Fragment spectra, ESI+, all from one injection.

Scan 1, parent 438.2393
Strong (over 30%): 72.0812 [C4H10N+],86.0966 [C5H12N+],147.0443 [C9H7O2+],204.1024 [C12H14NO2+],292.2022 [C16H26N3O2+ (C9H6O2 lost)]. Medium (10 to 30%): 70.0655 [C4H8N+],84.0810 [C5H10N+],120.0810 [C8H10N+],201.1238 [C9H17N2O3+],221.1288 [C12H17N2O2+],275.1754 [C16H23N2O2+ (C9H9NO2 lost)],438.2391 [C25H32N3O4+ precursor]. Weak (up to 10%): 110.0715 [C5H8N3+],129.1025 [C6H13N2O+].
Identity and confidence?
[M+H]+ of C25H31N3O4; best candidate, uncertain: Dicoumaroyl Spermidine, O=C(C=Cc1ccc(O)cc1)NCCCCNCCCNC(=O)C=Cc1ccc(O)cc1. Retention 173 s.
Chance of each structure for C25H31N3O4 [M+H]+: Dicoumaroyl Spermidine, O=C(C=Cc1ccc(O)cc1)NCCCCNCCCNC(=O)C=Cc1ccc(O)cc1, p=50%; O=C1CC(c2ccc(O)cc2)NCCCN(C(=O)C=Cc2ccc(O)cc2)CCCCN1, p=9%; O=C1CC(c2ccc(O)cc2)NCCCCN(C(=O)C=Cc2ccc(O)cc2)CCCN1 (in silico), p=3%; other, p=38%

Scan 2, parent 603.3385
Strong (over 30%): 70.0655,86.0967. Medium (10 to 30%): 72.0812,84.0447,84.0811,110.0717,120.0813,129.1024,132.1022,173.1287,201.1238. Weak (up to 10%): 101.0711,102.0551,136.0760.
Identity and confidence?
By mass alone: 173.1287 C8H17N2O2+, 136.0760 C8H10NO+, 132.1022 C6H14NO2+, 129.1024 C6H13N2O+, 120.0813 C8H10N+, 110.0717 C5H8N3+, 102.0551 C4H8NO2+, 101.0711 C4H9N2O+, 86.0967 C5H12N+, 84.0811 C5H10N+, 84.0447 C4H6NO+, 72.0812 C4H10N+, 70.0655 C4H8N+. Commonly read as 120.0813 (phenylalanine immonium), 110.0717 (histidine immonium), 86.0967 (leucine or isoleucine immonium), though other structures fit. Tentative formulas, best first: C31H47N4O8+ (97% of fragment height). Retention 173 s.

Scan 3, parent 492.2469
Strong (over 30%): 70.0655 [C4H8N+],72.0812 [C4H10N+],86.0967 [C5H12N+],120.0810 [C8H10N+]. Medium (10 to 30%): 84.0446 [C4H6NO+],84.0810 [C5H10N+],110.0715 [C5H8N3+],129.1024 [C6H13N2O+],136.0761 [C8H10NO+],215.1399 [C10H19N2O3+],492.2516 [C26H35N3NaO5+ precursor]. Weak (up to 10%): 101.0710 [C4H9N2O+],132.1020 [C6H14NO2+],219.1499 [C13H19N2O+].
Best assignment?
Tentative composition C26H35N3NaO5+. Another ion of the same compound would help confirm this. Retention 174 s.

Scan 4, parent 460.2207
Strong (over 30%): 70.0656 [C4H8N+],72.0812 [C4H10N+],86.0967 [C5H12N+],460.2215 [C25H31N3NaO4+ precursor]. Medium (10 to 30%): 84.0446 [C4H6NO+],84.0809 [C5H10N+],110.0716 [C5H8N3+],120.0810 [C8H10N+],129.1024 [C6H13N2O+],136.0759 [C8H10NO+],173.1286 [C8H17N2O2+],185.1653 [C10H21N2O+]. Weak (up to 10%): 102.0551 [C4H8NO2+],201.1239 [C9H17N2O3+].
Identity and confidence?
Ion C25H31N3NaO4+, likely [M+Na]+ of C25H31N3O4; structure open. Retention 175 s.
Chance of each structure for C25H31N3O4 [M+Na]+: Dicoumaroyl Spermidine, O=C(C=Cc1ccc(O)cc1)NCCCCNCCCNC(=O)C=Cc1ccc(O)cc1, p=14%; O=C1CC(c2ccc(O)cc2)NCCCN(C(=O)C=Cc2ccc(O)cc2)CCCCN1, p=13%; Lunarine, O=C1CCC23C=CC(=O)NCCCCNCCCNC(=O)C=Cc4ccc(c2c4)OC3C1, p=8%; other, p=65%

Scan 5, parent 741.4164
Strong (over 30%): 70.0656 [C4H8N+],86.0967 [C5H12N+]. Medium (10 to 30%): 72.0811 [C4H10N+],129.1030 [C6H13N2O+],136.0759 [C8H10NO+],186.0874 [C7H12N3O3+],213.0866 [C9H13N2O4+],270.1096,287.1353,398.1679. Weak (up to 10%): 84.0448 [C4H6NO+],84.0811 [C5H10N+],120.0808 [C8H10N+],183.1497 [C10H19N2O+].
Best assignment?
Tentative composition C33H57N8O11+. This scan alone may not settle the call. Retention 176 s.

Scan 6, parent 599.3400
Strong (over 30%): 70.0655 [C4H8N+],86.0966 [C5H12N+],169.0975 [C8H13N2O2+],199.1808 [C11H23N2O+]. Medium (10 to 30%): 133.0609 [C4H9N2O3+],141.1024 [C7H13N2O+],170.1011,200.1396 [C9H18N3O2+],215.1396 [C10H19N2O3+],227.1758 [C12H23N2O2+],228.1346 [C10H18N3O3+],356.2190 [C17H30N3O5+]. Weak (up to 10%): 72.0812 [C4H10N+],243.1342 [C11H19N2O4+].
What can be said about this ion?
Tentative composition C27H47N6O9+. Retention 176 s.

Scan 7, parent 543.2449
Strong (over 30%): 70.0656 [C4H8N+],72.0812 [C4H10N+],86.0967 [C5H12N+],120.0811 [C8H10N+],249.1239 [C13H17N2O3+]. Medium (10 to 30%): 74.0604 [C3H8NO+],84.0446 [C4H6NO+],84.0811 [C5H10N+],110.0715 [C5H8N3+],129.1025 [C6H13N2O+],136.0760 [C8H10NO+],166.0866 [C9H12NO2+],213.0874 [C9H13N2O4+],267.1344 [C13H19N2O4+].
Annotation?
Ion C27H35N4O8+, likely [M+H]+ of C27H34N4O8; structure open. Retention 177 s.
Chance of each structure for C27H34N4O8 [M+H]+: CC(O)C(NC(=O)C(CCC(=O)O)NC(=O)C(N)Cc1ccccc1)C(=O)NC(Cc1ccccc1)C(=O)O (in silico), p=15%; other, p=85%

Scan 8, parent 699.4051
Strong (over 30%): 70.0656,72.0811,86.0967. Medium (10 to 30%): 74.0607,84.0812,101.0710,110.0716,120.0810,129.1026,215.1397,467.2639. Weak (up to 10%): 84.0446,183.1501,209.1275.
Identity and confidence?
By mass alone: 129.1026 C6H13N2O+, 120.0810 C8H10N+, 110.0716 C5H8N3+, 101.0710 C4H9N2O+, 86.0967 C5H12N+, 84.0812 C5H10N+, 84.0446 C4H6NO+, 74.0607 C3H8NO+, 72.0811 C4H10N+, 70.0656 C4H8N+. Commonly read as 86.0967 (leucine or isoleucine immonium), 84.0812 (lysine or pipecolate immonium), 70.0656 (proline immonium), though other structures fit. Retention 178 s.

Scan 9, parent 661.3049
Strong (over 30%): 70.0656 [C4H8N+],72.0812 [C4H10N+],86.0967 [C5H12N+],143.1182 [C7H15N2O+],661.3105 [C30H46N4NaO11+ precursor]. Medium (10 to 30%): 84.0811 [C5H10N+],110.0718 [C5H8N3+],120.0810 [C8H10N+],129.1025 [C6H13N2O+],171.1135 [C8H15N2O2+],301.1540,398.2074,497.2386. Weak (up to 10%): 455.2280.
Identity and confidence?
Ion C30H46N4NaO11+, likely [M+Na]+ of C30H46N4O11; structure open. This scan alone may not settle the call. Retention 179 s.
Chance of each structure for C30H46N4O11 [M+Na]+: CC(C)CC(NC(=O)C(NCC(=O)C(O)C(O)C(O)CO)C(C)O)C(=O)NC(Cc1ccccc1)C(=O)N1CCCC1C(=O)O (in silico), p=8%; CC(C)CC(NC(=O)C1CCCN1C(=O)C(NCC(=O)C(O)C(O)C(O)CO)C(C)O)C(=O)NC(Cc1ccccc1)C(=O)O (in silico), p=6%; other, p=86%

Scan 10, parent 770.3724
Strong (over 30%): 70.0655 [C4H8N+],86.0964 [C5H12N+],120.0811 [C8H10N+],199.1085 [C9H15N2O3+],318.1660 [C13H24N3O6+]. Medium (10 to 30%): 72.0811 [C4H10N+],171.1131 [C8H15N2O2+],219.1146,288.1348 [C15H18N3O3+]. Weak (up to 10%): 84.0449 [C4H6NO+],136.0764 [C8H10NO+],191.1184 [C11H15N2O+],282.1444 [C13H20N3O4+],630.0374.
Annotation?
Ion C37H52N7O11+, likely [M+H]+ of C37H51N7O11; structure open. Class: Carboxylic acids and derivatives. Retention 179 s.
Chance of each structure for C37H51N7O11 [M+H]+: CC(NC(=O)C(N)Cc1ccccc1)C(=O)NC(CO)C(=O)NC(Cc1ccccc1)C(=O)N1CCCC1C(=O)NC(C(=O)NC(C(=O)O)C(C)O)C(C)O (in silico), p=19%; other, p=81%

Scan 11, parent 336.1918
Strong (over 30%): 86.0967 [C5H12N+],120.0810 [C8H10N+],143.1182 [C7H15N2O+ (C10H11NO3 lost)],166.0866 [C9H12NO2+ (C8H14N2O2 lost)]. Medium (10 to 30%): 171.1132 [C8H15N2O2+ (C9H11NO2 lost)]. Weak (up to 10%): 70.0655 [C4H8N+],72.0811 [C4H10N+],84.0447,84.0810 [C5H10N+],87.0998,110.0716,129.1023,144.1219,146.0603 [C9H8NO+ (C8H18N2O3 lost)].
Identity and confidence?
Tentatively Gly-Leu-Phe, CC(C)CC(NC(=O)CN)C(=O)NC(Cc1ccccc1)C(=O)O or a related isomer (C17H25N3O4, [M+H]+). Retention 181 s.
Chance of each structure for C17H25N3O4 [M+H]+: Gly-Ile-Phe, CCC(C)C(NC(=O)CN)C(=O)NC(Cc1ccccc1)C(=O)O, p=22%; Gly-Leu-Phe, CC(C)CC(NC(=O)CN)C(=O)NC(Cc1ccccc1)C(=O)O, p=19%; other, p=59%

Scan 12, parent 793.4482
Strong (over 30%): 70.0655 [C4H8N+],72.0813 [C4H10N+],84.0810 [C5H10N+],86.0967 [C5H12N+],129.1025 [C6H13N2O+],173.1290 [C8H17N2O2+],226.1195 [C10H16N3O3+]. Medium (10 to 30%): 110.0715 [C5H8N3+],120.0810 [C8H10N+],183.1495 [C10H19N2O+],185.1658 [C10H21N2O+],201.1242 [C9H17N2O3+],209.0924 [C10H13N2O3+],244.1294 [C10H18N3O4+].
Best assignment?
Ion C37H61N8O11+, likely [M+H]+ of C37H60N8O11; structure open. This scan alone may not settle the call. Retention 181 s.

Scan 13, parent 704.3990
Strong (over 30%): 70.0656 [C4H8N+],72.0813 [C4H10N+],84.0810 [C5H10N+],86.0967 [C5H12N+],129.1028 [C6H13N2O+]. Medium (10 to 30%): 173.1288 [C8H17N2O2+],201.1244 [C9H17N2O3+]. Weak (up to 10%): 74.0606 [C3H8NO+],84.0448 [C4H6NO+],101.0710 [C4H9N2O+],102.0548 [C4H8NO2+],136.0761 [C8H10NO+],215.1392 [C10H19N2O3+],226.1198 [C10H16N3O3+].
Best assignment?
Ion C34H54N7O9+, likely [M+H]+ of C34H53N7O9; structure open. Class: Polypeptides. This scan alone may not settle the call. Retention 181 s.
Chance of each structure for C34H53N7O9 [M+H]+: CC(C)CC(N)C(=O)N1CCCC1C(=O)NC(Cc1ccccc1)C(=O)NC(CO)C(=O)NC(CCC(N)=O)C(=O)NC(CC(C)C)C(=O)O, p=45%; other, p=55%

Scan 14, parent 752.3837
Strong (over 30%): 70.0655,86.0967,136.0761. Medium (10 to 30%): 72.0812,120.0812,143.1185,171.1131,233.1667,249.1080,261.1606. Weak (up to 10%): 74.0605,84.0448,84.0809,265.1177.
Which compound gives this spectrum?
By mass alone: 171.1131 C8H15N2O2+, 143.1185 C7H15N2O+, 136.0761 C8H10NO+, 120.0812 C8H10N+, 86.0967 C5H12N+, 84.0809 C5H10N+, 84.0448 C4H6NO+, 74.0605 C3H8NO+, 72.0812 C4H10N+, 70.0655 C4H8N+. Commonly read as 136.0761 (tyrosine immonium), 120.0812 (phenylalanine immonium), 86.0967 (leucine or isoleucine immonium), though other structures fit. Tentative formulas, best first: C33H58N3O16+ (96% of fragment height). Retention 181 s.

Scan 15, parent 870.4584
Strong (over 30%): 70.0656 [C4H8N+],213.0875 [C9H13N2O4+]. Medium (10 to 30%): 86.0966 [C5H12N+],101.0712 [C4H9N2O+],185.0922 [C8H13N2O3+],186.0871 [C7H12N3O3+],215.1398 [C10H19N2O3+],269.1252,270.1089 [C11H16N3O5+],287.1353,398.1677. Weak (up to 10%): 72.0812 [C4H10N+],183.1135 [C9H15N2O2+],380.1590 [C17H18N9O2+].
Annotation?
Ion C38H64N9O14+, likely [M+H]+ of C38H63N9O14; structure open. Retention 182 s.

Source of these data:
Species: Mus musculus
MS platform: Q Exactive
Study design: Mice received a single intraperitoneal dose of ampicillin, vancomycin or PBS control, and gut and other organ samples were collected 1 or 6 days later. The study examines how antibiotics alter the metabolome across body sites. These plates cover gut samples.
Extract: methanol-water (1:1)
Method: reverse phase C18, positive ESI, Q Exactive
Study: ABX 3D Mouse Plates 1-16
Accession: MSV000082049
